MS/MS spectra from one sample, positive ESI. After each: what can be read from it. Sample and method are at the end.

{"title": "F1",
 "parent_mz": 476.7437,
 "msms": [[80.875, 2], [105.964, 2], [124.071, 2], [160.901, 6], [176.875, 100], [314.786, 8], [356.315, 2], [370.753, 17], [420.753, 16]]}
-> Likely inorganic or metal-containing ion. Observed at 16.3 min. Collision energy 40.

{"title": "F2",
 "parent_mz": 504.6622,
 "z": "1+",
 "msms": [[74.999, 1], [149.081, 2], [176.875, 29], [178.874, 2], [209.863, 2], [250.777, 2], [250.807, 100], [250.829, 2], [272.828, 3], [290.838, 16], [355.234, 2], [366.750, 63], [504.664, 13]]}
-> Likely inorganic or metal-containing ion. Observed at 16.3 min. Collision energy 40.

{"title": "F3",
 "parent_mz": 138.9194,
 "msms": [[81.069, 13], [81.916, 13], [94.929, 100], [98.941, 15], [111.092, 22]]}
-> Likely inorganic or metal-containing ion. Observed at 16.4 min. Collision energy 40.

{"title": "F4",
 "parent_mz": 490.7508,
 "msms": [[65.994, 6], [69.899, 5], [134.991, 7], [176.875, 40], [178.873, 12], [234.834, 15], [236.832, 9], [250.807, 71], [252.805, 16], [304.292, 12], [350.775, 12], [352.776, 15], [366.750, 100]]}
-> Likely inorganic or metal-containing ion. Observed at 16.3 min. Collision energy 40.

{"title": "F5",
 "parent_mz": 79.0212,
 "msms": [[61.011, 16, "C2H5S+ (loss of H2O)"], [62.019, 4], [63.998, 51], [69.919, 1], [79.021, 100, "precursor"]]}
-> [M+H]+ of C2H6OS; best candidate, uncertain: Dimethyl sulfoxide, C[S+](C)[O-]. The spectrum may be mixed. Observed at 16.3 min. Collision energy 40.
Chance of each structure for C2H6OS [M+H]+: Dimethyl sulfoxide, C[S+](C)[O-]: 0.65; none of these: 0.35

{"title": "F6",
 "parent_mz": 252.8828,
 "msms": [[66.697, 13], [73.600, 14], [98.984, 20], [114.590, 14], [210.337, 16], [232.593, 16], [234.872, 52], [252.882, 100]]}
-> Likely inorganic or metal-containing ion. A better scan would help confirm this. Observed at 16.3 min. Collision energy 40.

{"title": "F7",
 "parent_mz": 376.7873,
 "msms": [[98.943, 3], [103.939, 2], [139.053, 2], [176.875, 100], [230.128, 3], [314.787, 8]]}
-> Likely inorganic or metal-containing ion. Observed at 16.2 min. Collision energy 40.

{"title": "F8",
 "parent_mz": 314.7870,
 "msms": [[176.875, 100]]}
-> Likely inorganic or metal-containing ion. A better scan would help confirm this. Observed at 16.4 min. Collision energy 40.

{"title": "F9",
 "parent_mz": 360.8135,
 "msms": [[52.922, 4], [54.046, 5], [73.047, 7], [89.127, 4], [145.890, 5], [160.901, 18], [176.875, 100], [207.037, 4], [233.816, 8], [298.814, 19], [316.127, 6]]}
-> Likely inorganic or metal-containing ion. Observed at 16.2 min. Collision energy 40.

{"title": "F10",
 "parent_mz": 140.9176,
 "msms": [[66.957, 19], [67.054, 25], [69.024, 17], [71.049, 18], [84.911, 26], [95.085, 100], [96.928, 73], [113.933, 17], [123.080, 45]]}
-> Mass differences fit CO2 to 96.928. Observed at 16.2 min. Collision energy 40.

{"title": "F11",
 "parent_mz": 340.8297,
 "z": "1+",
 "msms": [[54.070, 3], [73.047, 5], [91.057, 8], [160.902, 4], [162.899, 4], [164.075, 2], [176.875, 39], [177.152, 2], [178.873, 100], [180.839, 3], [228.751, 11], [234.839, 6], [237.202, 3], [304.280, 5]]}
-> Likely inorganic or metal-containing ion. Observed at 16.3 min. Collision energy 40.

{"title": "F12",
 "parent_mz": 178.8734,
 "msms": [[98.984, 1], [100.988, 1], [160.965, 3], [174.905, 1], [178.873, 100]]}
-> Likely inorganic or metal-containing ion. Observed at 16.3 min. Collision energy 40.

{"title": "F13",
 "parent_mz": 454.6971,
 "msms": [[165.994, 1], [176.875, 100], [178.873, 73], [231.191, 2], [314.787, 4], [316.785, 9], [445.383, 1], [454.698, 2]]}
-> Likely inorganic or metal-containing ion. Observed at 16.3 min. Collision energy 40.

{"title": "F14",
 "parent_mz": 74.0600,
 "msms": [[54.738, 1], [56.050, 3, "C3H6N+ (loss of H2O)"], [57.034, 2, "C3H5O+ (loss of NH3)"], [67.760, 2], [74.060, 100, "precursor"]]}
-> Likely formula C3H7NO ([M+H]+, ion C3H8NO+). Observed at 16.3 min. Collision energy 40.
Chance of each structure for C3H7NO [M+H]+: Aminoacetone, CC(=O)CN: 0.11; Propanamide, CCC(N)=O: 0.09; 2-aminoprop-2-en-1-ol, C=C(N)CO: 0.03; none of these: 0.77

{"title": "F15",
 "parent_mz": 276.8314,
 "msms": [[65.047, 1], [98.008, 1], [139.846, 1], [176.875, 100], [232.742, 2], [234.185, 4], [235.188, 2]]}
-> Likely inorganic or metal-containing ion. Observed at 16.2 min. Collision energy 40.

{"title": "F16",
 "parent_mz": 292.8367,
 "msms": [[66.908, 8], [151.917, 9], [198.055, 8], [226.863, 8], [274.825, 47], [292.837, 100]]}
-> Likely inorganic or metal-containing ion. Observed at 16.3 min. Collision energy 40.

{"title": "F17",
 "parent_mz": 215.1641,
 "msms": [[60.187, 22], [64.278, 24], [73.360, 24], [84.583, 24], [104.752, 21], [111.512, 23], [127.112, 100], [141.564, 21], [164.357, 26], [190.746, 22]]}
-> Best ion formula, uncertain: C12H23O3+. A better scan would help confirm this. Much of the strong signal is not assigned to this ion. The spectrum may be mixed. Observed at 16.3 min. Collision energy 40.

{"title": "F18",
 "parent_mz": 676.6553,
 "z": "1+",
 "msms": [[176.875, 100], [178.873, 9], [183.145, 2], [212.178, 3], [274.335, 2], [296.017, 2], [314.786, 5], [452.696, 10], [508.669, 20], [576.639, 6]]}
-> Likely inorganic or metal-containing ion. Observed at 16.3 min. Collision energy 40.

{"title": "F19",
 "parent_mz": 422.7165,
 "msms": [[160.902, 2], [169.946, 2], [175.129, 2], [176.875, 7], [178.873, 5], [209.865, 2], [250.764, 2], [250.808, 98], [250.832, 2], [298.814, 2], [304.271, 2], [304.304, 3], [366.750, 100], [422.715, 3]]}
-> Likely inorganic or metal-containing ion. Observed at 16.3 min. Collision energy 40.

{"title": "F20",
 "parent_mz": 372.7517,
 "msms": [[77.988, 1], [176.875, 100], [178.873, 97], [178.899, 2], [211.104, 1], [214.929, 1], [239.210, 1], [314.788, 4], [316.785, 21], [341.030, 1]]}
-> Likely inorganic or metal-containing ion. Observed at 16.3 min. Collision energy 40.

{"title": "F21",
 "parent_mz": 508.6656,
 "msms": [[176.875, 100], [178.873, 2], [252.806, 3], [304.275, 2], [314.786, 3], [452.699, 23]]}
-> Likely inorganic or metal-containing ion. Observed at 16.3 min. Collision energy 40.

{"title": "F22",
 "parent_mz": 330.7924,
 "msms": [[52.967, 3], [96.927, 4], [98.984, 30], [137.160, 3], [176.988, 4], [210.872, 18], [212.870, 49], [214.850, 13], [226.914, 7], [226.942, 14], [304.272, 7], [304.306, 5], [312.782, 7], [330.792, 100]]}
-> Likely inorganic or metal-containing ion. Observed at 16.3 min. Collision energy 40.

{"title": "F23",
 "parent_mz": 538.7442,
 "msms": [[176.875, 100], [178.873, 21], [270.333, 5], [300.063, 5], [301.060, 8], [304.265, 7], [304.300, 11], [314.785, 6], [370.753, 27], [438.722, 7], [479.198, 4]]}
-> Likely inorganic or metal-containing ion. Observed at 16.3 min. Collision energy 40.

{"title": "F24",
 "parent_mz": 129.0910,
 "msms": [[55.054, 56, "C4H7+ (loss of C3H6O2)"], [59.049, 21, "C3H7O+ (loss of C4H6O)"], [62.982, 20], [69.070, 83, "C5H9+ (loss of C2H4O2)"], [71.049, 40, "C4H7O+ (loss of C3H6O)"], [73.065, 15, "C4H9O+ (loss of C3H4O)"], [83.060, 16], [83.085, 100, "C6H11+ (loss of CH2O2)"], [84.044, 31], [101.060, 24, "C5H9O2+ (loss of C2H4)"], [111.080, 64, "C7H11O+ (loss of H2O)"], [112.112, 40], [129.091, 49, "precursor"]]}
-> Likely formula C7H12O2 ([M+H]+, ion C7H13O2+). Observed at 16.2 min. Collision energy 40.

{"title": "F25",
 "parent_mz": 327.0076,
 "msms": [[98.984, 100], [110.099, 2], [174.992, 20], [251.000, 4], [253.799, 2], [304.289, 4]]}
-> Best ion formula, uncertain: C9H19Cl3O4P+. Likely class: Organic phosphoric acids and derivatives. Observed at 16.3 min. Collision energy 40.
Chance of each structure for C9H18Cl3O4P [M+H]+: Tris(1-chloro-2-propyl)phosphate, CC(CCl)OP(=O)(OC(C)CCl)OC(C)CCl: 0.30; Tris(2-chloropropyl) phosphate, CC(Cl)COP(=O)(OCC(C)Cl)OCC(C)Cl: 0.04; none of these: 0.66

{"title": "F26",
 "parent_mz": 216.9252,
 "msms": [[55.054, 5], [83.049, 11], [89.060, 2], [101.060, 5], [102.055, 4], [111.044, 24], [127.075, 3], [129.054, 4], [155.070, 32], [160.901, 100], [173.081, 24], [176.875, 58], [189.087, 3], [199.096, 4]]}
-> No confident match or formula. The spectrum may be mixed. Observed at 16.3 min. Collision energy 40.

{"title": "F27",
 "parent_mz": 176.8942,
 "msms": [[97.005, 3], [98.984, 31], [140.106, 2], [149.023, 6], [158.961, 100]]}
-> Likely inorganic or metal-containing ion. The spectrum may be mixed. Observed at 16.3 min. Collision energy 40.

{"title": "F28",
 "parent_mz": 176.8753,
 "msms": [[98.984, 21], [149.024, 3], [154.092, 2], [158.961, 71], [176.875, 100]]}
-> Likely inorganic or metal-containing ion. Observed at 16.3 min. Collision energy 40.

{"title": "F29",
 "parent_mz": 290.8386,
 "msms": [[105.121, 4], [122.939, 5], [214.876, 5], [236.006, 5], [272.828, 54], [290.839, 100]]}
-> Likely inorganic or metal-containing ion. Observed at 16.4 min. Collision energy 40.

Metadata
MS platform: Thermo Q Exactive HF-X Orbitrap
Method: data-dependent MS/MS, positive mode
Run type: pooled QC
Run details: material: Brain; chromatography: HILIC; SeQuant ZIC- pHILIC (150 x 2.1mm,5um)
Study: Balancing brain metabolic states during sickness and recovery sleep
Accession: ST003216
